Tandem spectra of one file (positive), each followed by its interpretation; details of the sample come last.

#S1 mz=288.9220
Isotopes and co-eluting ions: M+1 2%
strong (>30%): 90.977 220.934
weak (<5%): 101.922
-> Reads as inorganic or metal-containing ion. A better scan would help confirm this. Eluted at 2.5 min. Energy setting: 25.

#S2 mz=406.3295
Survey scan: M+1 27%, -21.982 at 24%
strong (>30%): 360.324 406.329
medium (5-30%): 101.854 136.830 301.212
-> Tentative composition C23H45NNaO3+. Eluted at 2.5 min. Energy setting: 25.

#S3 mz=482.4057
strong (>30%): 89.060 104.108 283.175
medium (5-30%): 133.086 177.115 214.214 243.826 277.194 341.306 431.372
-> Tentative composition C25H56NO7+. The spectrum may be mixed. Eluted at 2.5 min. Energy setting: 25.
Peaks: 177.115: C11H15NO+•

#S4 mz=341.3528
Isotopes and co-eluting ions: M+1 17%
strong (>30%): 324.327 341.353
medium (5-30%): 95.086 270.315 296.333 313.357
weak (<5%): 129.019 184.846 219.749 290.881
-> The ion is C21H45N2O+. A better scan would help confirm this. Eluted at 2.5 min. Energy setting: 25.
Peaks: 95.086: C7H11+; 296.333: C20H42N+ (CH3NO lost); 324.327: C21H42NO+ (NH3 lost); 341.353: precursor
Chance of each structure for C21H44N2O [M+H]+: 3-amino-N-octadecylpropanamide, CCCCCCCCCCCCCCCCCCNC(=O)CCN: 0.08; 3-amino-N-(16-methylheptadecyl)propanamide, CC(C)CCCCCCCCCCCCCCCNC(=O)CCN: 0.05; none of these: 0.87

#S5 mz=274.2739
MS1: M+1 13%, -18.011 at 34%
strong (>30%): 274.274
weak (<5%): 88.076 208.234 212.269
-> The ion is C16H36NO2+. Eluted at 2.5 min. Energy setting: 25.

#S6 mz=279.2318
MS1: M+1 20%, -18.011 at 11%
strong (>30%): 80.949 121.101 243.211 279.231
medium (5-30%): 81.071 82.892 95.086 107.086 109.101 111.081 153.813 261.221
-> Losses from the precursor: 2 H2O to 243.211. Fragments with one fitting formula: 121.101 C9H13+, 111.081 C7H11O+, 109.101 C8H13+, 107.086 C8H11+, 95.086 C7H11+, 81.071 C6H9+. No confident formula. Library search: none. Eluted at 2.5 min. Energy setting: 25.

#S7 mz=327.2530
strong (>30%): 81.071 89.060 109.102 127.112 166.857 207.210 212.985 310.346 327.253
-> Tentative composition C19H35O4+. The spectrum may be mixed. Eluted at 2.5 min. Energy setting: 25.
Peaks: 81.071: C6H9+; 109.102: C8H13+; 127.112: C8H15O+; 327.253: precursor

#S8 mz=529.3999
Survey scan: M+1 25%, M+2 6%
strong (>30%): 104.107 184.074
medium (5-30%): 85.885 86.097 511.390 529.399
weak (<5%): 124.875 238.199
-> Candidate ion formulas, none certain: C32H53N2O4+ (70% of fragment height). Assuming C32H53N2O4+: main product ions: 104.107 C5H14NO+, 86.097 C5H12N+. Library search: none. Eluted at 2.5 min. Energy setting: 25.

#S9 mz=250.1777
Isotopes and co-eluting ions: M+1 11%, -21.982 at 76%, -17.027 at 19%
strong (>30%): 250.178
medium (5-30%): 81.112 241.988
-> The ion is C13H25NNaO2+. Another ion of the same compound would help confirm this. Eluted at 2.5 min. Energy setting: 25.

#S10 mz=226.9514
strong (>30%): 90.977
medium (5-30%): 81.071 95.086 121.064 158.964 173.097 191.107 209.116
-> Likely salt cluster ion: C3HO4F3Na3+. The spectrum may be mixed. Eluted at 2.6 min. Energy setting: 25.

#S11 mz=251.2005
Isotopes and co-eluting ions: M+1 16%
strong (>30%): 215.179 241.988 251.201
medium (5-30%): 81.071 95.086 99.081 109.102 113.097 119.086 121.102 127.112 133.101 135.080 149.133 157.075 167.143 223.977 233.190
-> The ion is C16H27O2+. Eluted at 2.6 min. Energy setting: 25.
Peaks: 81.071: C6H9+; 95.086: C7H11+; 99.081: C6H11O+; 109.102: C8H13+; 113.097: C7H13O+; 119.086: C9H11+; 121.102: C9H13+; 127.112: C8H15O+; 133.101: C10H13+; 135.080: C9H11O+; 149.133: C11H17+; 167.143: C11H19O+ (C5H8O lost); 233.190: C16H25O+ (H2O lost); 251.201: precursor

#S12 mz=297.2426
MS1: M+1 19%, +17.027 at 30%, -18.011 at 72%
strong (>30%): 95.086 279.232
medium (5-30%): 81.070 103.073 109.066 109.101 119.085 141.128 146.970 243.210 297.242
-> The ion is C18H33O3+. A better scan would help confirm this. Eluted at 2.6 min. Energy setting: 25.

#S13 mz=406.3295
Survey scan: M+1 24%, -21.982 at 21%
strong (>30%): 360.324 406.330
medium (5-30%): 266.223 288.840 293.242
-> Tentative composition C23H45NNaO3+. Eluted at 2.6 min. Energy setting: 25.

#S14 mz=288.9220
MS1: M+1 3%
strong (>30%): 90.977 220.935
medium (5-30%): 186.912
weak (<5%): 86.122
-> Reads as inorganic or metal-containing ion. Eluted at 2.6 min. Energy setting: 25.

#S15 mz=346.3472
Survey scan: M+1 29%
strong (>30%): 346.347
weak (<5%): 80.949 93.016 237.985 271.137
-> Tentative composition C24H44N+. A better scan would help confirm this. Eluted at 2.6 min. Energy setting: 25.

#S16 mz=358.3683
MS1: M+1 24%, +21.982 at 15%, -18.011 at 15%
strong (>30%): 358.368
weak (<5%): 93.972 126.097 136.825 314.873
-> Tentative composition C22H48NO2+. Eluted at 2.6 min. Energy setting: 25.

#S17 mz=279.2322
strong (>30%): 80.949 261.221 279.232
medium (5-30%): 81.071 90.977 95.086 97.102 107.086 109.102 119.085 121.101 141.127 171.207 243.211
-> The ion is C18H31O2+. The spectrum may be mixed. Eluted at 2.7 min. Energy setting: 25.

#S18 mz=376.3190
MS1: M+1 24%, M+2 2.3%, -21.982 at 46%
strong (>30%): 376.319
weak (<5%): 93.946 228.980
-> Tentative composition C22H43NNaO2+. Another ion of the same compound would help confirm this. Eluted at 2.7 min. Energy setting: 25.

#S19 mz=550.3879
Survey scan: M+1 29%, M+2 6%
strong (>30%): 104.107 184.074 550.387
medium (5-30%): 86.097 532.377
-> Probably LPC 20:1, C28H56NO7P, as [M+H]+. Eluted at 2.7 min. Energy setting: 25.
Peaks: 86.097: C5H12N+; 104.107: C5H14NO+; 184.074: C5H15NO4P+; 532.377: C28H55NO6P+ (H2O lost); 550.387: precursor

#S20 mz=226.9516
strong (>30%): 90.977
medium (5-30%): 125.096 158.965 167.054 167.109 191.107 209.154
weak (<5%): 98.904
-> Likely salt cluster ion: C3HO4F3Na3+. The spectrum may be mixed. Eluted at 2.7 min. Energy setting: 25.

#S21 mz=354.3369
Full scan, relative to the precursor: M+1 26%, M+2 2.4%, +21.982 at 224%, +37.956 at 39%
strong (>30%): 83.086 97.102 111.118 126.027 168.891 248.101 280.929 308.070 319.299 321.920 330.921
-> Tentative composition C22H44NO2+. Much of the strong signal is not assigned to this ion. Eluted at 2.7 min. Energy setting: 25.

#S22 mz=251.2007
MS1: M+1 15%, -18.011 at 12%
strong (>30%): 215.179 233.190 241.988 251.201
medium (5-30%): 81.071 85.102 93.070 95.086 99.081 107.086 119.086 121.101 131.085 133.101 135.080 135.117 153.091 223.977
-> The ion is C16H27O2+. Eluted at 2.7 min. Energy setting: 25.
Peaks: 81.071: C6H9+; 85.102: C6H13+; 93.070: C7H9+; 95.086: C7H11+; 99.081: C6H11O+; 107.086: C8H11+; 119.086: C9H11+; 121.101: C9H13+; 131.085: C10H11+; 133.101: C10H13+; 135.117: C10H15+; 153.091: C9H13O2+ (C7H14 lost); 233.190: C16H25O+ (H2O lost); 251.201: precursor

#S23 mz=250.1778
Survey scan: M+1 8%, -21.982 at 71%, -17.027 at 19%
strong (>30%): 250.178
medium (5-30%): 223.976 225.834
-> The ion is C13H25NNaO2+. Another ion of the same compound would help confirm this. Eluted at 2.7 min. Energy setting: 25.

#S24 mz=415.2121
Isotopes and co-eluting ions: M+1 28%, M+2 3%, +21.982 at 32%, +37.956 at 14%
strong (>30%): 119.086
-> Tentatively Dimethyldibenzylidene sorbitol, Cc1ccc(C2OC3COC(c4ccc(C)c(C)c4)OC3C(C(O)CO)O2)cc1C or a related isomer (C24H30O6, [M+H]+). Eluted at 2.7 min. Energy setting: 25.
Peaks: 119.086: C9H11+
Chance of each structure for C24H30O6 [M+H]+: Dimethyldibenzylidene sorbitol, Cc1ccc(C2OC3COC(c4ccc(C)c(C)c4)OC3C(C(O)CO)O2)cc1C: 0.48; CCc1ccc(C2OC3COC(c4ccc(CC)cc4)OC3C(C(O)CO)O2)cc1: 0.09; none of these: 0.43

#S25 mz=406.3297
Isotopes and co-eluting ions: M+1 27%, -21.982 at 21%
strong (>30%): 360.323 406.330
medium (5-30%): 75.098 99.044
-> Tentative composition C23H45NNaO3+. A better scan would help confirm this. Eluted at 2.7 min. Energy setting: 25.

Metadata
Source: Homo sapiens
Instrument: Thermo Q Exactive Orbitrap
Extract: methanol-chloroform lipid extraction
Genotype: STBD1 knockdown (shSTBD1)
Material: renal cancer cells
Medium: DMEM with 10% fetal bovine serum
Strain: RCC4
Method: positive ion mode
Study: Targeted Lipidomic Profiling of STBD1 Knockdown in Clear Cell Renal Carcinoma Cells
